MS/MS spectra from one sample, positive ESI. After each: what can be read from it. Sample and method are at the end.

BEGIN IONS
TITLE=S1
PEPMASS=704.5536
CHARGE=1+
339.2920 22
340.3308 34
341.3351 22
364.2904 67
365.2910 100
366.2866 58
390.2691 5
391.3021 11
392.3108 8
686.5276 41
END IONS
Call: Tentative composition C39H77NO7P+. The selected precursor is its M+2 isotope peak. Elutes at 21.9 min.

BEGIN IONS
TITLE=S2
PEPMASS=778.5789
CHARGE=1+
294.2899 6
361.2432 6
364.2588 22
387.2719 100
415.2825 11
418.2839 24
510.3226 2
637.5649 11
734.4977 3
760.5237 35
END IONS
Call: Tentative composition C45H81NO7P+. Elutes at 22.1 min.

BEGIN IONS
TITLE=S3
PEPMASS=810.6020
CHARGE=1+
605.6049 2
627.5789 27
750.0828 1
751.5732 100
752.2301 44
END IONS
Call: Composition C44H86NNaO8P+; not identified further. A better scan would help confirm this. Some main peaks are unassigned, so the spectrum may be mixed. Elutes at 22.3 min.

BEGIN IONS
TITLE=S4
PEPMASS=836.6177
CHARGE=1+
146.9828 100 C2H5NaO4P+
184.0746 11
265.2545 2
293.2858 2
467.2561 5 C23H41NaO6P+
495.2882 2
631.5704 44 C41H75O4+
653.5522 79
777.5455 24 C43H79NaO8P+ loss of C3H9N
836.6188 10 C46H88NNaO8P+ precursor
END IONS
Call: Likely formula C46H88NO8P ([M+Na]+, ion C46H88NNaO8P+). Class: Glycerophospholipids. A better scan would help confirm this. Elutes at 22.4 min.

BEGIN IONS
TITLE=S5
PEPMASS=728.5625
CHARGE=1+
294.3469 1
337.2800 29
339.3347 10
364.2842 53
365.3257 21
390.3422 40
392.2942 100 C20H43NO4P+
392.8976 4
587.7291 2
710.5613 26
END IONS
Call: Tentative composition C41H79NO7P+. Class: Glycerophospholipids. Elutes at 22.3 min.

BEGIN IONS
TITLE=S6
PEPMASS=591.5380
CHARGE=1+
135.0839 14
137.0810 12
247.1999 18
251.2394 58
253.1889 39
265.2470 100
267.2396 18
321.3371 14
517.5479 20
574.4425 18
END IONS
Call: Tentative composition C38H71O4+. Some main peaks are unassigned, so the spectrum may be mixed. Elutes at 21.9 min.

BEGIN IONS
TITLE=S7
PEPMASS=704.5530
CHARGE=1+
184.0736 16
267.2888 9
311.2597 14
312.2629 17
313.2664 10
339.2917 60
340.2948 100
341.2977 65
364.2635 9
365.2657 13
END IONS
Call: No annotation. Elutes at 22.1 min.

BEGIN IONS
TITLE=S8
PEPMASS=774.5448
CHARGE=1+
184.0434 16
185.0584 2
414.2869 8
463.2714 2
481.2167 3
611.7043 1
633.5961 16
651.5909 8
730.8945 7
731.5380 100 C42H77NaO6P+ loss of HNCO
END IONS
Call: Probably PE O-38:5, C43H78NO7P, as [M+Na]+. A better scan would help confirm this. Elutes at 22.1 min.

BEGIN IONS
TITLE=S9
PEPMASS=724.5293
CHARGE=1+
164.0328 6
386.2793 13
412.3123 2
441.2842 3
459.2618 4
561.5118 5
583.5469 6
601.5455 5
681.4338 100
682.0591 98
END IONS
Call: Composition C39H76NNaO7P+; not identified further. A better scan would help confirm this. Some main peaks are unassigned, so the spectrum may be mixed. Elutes at 21.9 min.

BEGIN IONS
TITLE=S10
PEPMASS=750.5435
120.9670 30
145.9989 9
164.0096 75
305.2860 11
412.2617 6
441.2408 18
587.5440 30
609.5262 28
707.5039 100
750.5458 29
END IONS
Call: Ranked ion formulas (unconfirmed): C41H78NNaO7P+, score 0.14. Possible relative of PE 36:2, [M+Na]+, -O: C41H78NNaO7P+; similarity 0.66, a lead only. Elutes at 22.1 min.

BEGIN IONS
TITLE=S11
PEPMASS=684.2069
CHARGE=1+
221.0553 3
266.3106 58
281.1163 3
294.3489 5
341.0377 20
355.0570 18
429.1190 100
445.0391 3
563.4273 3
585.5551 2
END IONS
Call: Reads as siloxane background ion. A better scan would help confirm this. Elutes at 22.0 min.

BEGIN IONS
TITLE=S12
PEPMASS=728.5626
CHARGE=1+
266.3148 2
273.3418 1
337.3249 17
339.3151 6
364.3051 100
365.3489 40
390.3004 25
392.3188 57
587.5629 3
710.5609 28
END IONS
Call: Tentative composition C41H79NO7P+. A better scan would help confirm this. Elutes at 22.4 min.

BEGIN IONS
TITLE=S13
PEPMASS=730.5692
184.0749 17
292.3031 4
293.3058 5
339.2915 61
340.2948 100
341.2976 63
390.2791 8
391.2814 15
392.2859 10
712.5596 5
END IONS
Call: Tentative composition C41H79NO7P+. The selected precursor is its M+2 isotope peak. Elutes at 22.0 min.

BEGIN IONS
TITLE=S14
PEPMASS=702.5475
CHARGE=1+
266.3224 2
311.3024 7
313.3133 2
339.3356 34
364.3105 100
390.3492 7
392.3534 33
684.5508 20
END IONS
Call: Composition C39H77NO7P+; not identified further. A better scan would help confirm this. Elutes at 22.1 min.

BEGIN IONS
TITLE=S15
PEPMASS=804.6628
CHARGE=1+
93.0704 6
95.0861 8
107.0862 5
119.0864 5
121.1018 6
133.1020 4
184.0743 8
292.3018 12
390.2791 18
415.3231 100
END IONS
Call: Fragments with one fitting formula: 121.1018 C9H13+, 119.0864 C9H11+, 107.0862 C8H11+, 95.0861 C7H11+, 93.0704 C7H9+. Elutes at 21.9 min.

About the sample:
Sample origin: Homo sapiens
Acquired on: LTQ Orbitrap Velos
Study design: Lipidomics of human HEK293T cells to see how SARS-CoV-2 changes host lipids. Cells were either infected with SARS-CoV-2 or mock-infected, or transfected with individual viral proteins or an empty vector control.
Treatment: viral protein orf7a plasmid
Strain: HEK293T
Time: 48 h
Material: cells
Data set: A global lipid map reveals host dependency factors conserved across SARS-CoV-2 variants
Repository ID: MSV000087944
